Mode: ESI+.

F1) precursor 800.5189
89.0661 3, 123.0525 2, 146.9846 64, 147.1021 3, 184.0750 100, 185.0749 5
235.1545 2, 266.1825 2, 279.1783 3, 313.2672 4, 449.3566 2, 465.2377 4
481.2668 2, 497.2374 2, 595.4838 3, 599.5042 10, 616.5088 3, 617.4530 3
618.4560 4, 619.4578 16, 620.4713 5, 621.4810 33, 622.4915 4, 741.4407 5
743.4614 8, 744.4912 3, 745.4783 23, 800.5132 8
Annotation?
Best ion formula, uncertain: C44H76NNaO8P+. RT = 534 s.
Fragment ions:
- 800.5132: precursor
- 743.4614: C41H69NaO8P+
- 146.9846: C4H4O4P+

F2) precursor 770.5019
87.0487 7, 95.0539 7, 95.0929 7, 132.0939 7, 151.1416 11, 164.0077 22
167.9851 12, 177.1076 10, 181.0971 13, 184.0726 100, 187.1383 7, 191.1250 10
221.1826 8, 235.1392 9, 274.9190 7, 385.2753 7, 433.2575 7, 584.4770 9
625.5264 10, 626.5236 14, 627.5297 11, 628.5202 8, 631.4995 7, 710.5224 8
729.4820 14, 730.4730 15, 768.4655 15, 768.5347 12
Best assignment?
Best ion formula, uncertain: C43H74NNaO7P+. This ion alone may not settle the call. RT = 570 s.
Fragment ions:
- 729.4820: C41H71NaO7P+
- 584.4770: C32H68NNaO4P+
- 385.2753: C25H37O3+
- 184.0726: C9H12O4+•
- 164.0077: C6H5NaO4+•

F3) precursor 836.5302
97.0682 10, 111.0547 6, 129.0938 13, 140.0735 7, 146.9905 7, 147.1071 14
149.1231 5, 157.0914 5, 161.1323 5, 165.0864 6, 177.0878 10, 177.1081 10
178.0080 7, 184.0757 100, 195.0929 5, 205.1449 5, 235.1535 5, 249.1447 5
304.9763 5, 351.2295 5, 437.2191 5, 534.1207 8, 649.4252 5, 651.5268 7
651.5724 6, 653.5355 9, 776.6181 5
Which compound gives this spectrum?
Best ion formula, uncertain: C44H80NNaO10P+. This ion alone may not settle the call. RT = 523 s.
Fragment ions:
- 651.5724: C42H76NaO3+
- 235.1535: C11H23O5+
- 205.1449: C10H21O4+
- 184.0757: C12H10NO+
- 161.1323: C12H17+
- 146.9905: C2H4NaO6+

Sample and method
Species: Mus musculus
Mass spectrometer: maXis 4G
Study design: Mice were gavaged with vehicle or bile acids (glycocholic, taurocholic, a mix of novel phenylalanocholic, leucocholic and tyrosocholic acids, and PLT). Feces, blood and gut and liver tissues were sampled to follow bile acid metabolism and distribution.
Extract: methanol-water (7:3)
Material: liver
Treatment: taurocholic acid gavage
Dataset: Bile acids gavage experiment
Keywords: bile acids, mice
Accession: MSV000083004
